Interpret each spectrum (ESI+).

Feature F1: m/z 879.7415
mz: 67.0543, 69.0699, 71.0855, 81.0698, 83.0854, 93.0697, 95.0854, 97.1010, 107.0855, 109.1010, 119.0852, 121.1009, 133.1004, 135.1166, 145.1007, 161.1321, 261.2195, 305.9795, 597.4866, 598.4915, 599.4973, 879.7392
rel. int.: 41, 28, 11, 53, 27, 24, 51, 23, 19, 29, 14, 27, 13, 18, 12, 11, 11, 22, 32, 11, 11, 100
annotation: C5H7+, C5H9+, C5H11+, C6H9+, C6H11+, C7H9+, C7H11+, C7H13+, C8H11+, C8H13+, C9H11+, C9H13+, C10H13+, C10H15+, C11H13+, C12H17+, -, -, -, -, -, precursor
Likely formula C55H100O6 ([M+Na]+, ion C55H100NaO6+). Class: Glycerolipids. It comes off at 9.9 min.

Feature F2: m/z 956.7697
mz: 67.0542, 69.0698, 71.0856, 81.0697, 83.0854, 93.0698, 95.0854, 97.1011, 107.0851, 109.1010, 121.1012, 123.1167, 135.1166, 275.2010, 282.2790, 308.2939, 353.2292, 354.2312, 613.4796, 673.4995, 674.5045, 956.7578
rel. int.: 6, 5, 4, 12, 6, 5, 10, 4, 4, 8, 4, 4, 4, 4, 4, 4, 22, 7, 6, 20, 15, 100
By mass alone: 135.1166 C10H15+, 123.1167 C9H15+, 121.1012 C9H13+, 109.1010 C8H13+, 107.0851 C8H11+, 97.1011 C7H13+, 95.0854 C7H11+, 93.0698 C7H9+, 83.0854 C6H11+, 81.0697 C6H9+, 71.0856 C5H11+, 69.0698 C5H9+, 67.0542 C5H7+. It comes off at 10.1 min.

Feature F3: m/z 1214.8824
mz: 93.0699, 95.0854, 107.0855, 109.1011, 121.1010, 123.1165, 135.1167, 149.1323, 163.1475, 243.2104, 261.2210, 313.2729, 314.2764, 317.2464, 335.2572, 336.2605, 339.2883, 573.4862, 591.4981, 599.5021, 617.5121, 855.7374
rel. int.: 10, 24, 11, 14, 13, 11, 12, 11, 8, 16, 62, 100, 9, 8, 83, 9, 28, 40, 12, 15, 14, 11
By mass alone: 163.1475 C12H19+, 149.1323 C11H17+, 135.1167 C10H15+, 123.1165 C9H15+, 121.1010 C9H13+, 109.1011 C8H13+, 107.0855 C8H11+, 95.0854 C7H11+, 93.0699 C7H9+. It comes off at 10.2 min.

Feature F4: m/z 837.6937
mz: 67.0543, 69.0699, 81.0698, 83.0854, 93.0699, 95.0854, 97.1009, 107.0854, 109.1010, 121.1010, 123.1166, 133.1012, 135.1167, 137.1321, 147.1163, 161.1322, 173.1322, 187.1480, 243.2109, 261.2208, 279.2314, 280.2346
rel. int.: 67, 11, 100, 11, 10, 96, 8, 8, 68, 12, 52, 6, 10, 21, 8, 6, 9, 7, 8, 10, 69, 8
annotation: C5H7+, C5H9+, C6H9+, C6H11+, C7H9+, C7H11+, C7H13+, C8H11+, C8H13+, C9H13+, C9H15+, C10H13+, C10H15+, C10H17+, C11H15+, C12H17+, C13H17+, C14H19+, C18H27+, C18H29O+, C18H31O2+, -
Tentative composition C54H93O6+. This ion alone may not settle the call. It comes off at 10.2 min.

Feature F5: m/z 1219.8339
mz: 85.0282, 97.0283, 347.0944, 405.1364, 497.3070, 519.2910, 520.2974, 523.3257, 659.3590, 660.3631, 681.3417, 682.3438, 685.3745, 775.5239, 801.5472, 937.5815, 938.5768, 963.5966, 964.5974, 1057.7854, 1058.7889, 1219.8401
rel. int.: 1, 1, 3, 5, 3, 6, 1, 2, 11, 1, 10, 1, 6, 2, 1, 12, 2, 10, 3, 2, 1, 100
By mass alone: 97.0283 C5H5O2+, 85.0282 C4H5O2+. It comes off at 10.2 min.

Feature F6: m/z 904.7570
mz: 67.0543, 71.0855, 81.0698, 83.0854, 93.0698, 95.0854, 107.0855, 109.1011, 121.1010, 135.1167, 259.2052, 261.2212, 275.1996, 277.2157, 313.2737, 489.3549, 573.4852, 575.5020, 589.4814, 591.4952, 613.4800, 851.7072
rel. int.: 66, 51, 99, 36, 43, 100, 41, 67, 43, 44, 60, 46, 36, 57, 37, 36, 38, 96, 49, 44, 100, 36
annotation: C5H7+, C5H11+, C6H9+, C6H11+, C7H9+, C7H11+, C8H11+, C8H13+, C9H13+, C10H15+, C18H27O+, C18H29O+, C18H27O2+, C18H29O2+, C19H37O3+, C30H49O5+, C37H65O4+, C37H67O4+, C37H65O5+, C37H67O5+, -, -
The ion is C55H102NO8+. It comes off at 10.2 min.

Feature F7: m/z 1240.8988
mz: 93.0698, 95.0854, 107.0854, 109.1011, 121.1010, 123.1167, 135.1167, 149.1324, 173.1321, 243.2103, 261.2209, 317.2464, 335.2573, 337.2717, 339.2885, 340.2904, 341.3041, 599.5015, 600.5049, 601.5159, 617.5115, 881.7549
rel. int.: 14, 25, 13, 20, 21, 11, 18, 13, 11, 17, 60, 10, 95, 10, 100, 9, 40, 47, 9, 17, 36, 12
By mass alone: 173.1321 C13H17+, 149.1324 C11H17+, 135.1167 C10H15+, 123.1167 C9H15+, 121.1010 C9H13+, 109.1011 C8H13+, 107.0854 C8H11+, 95.0854 C7H11+, 93.0698 C7H9+. It comes off at 10.3 min.

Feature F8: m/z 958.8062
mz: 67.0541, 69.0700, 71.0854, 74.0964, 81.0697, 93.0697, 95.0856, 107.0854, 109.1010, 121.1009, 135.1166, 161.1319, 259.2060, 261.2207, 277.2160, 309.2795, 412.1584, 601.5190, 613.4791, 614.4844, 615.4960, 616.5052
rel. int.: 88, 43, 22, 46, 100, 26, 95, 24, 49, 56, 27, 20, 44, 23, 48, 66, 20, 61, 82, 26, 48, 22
By mass alone: 161.1319 C12H17+, 135.1166 C10H15+, 121.1009 C9H13+, 109.1010 C8H13+, 107.0854 C8H11+, 95.0856 C7H11+, 93.0697 C7H9+, 81.0697 C6H9+, 74.0964 C4H12N+, 71.0854 C5H11+, 69.0700 C5H9+, 67.0541 C5H7+. It comes off at 10.7 min.

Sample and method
MS platform: Q Exactive
Method: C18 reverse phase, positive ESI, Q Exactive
Run type: blank
Project: Chemical and Genetic Fungal Diversity
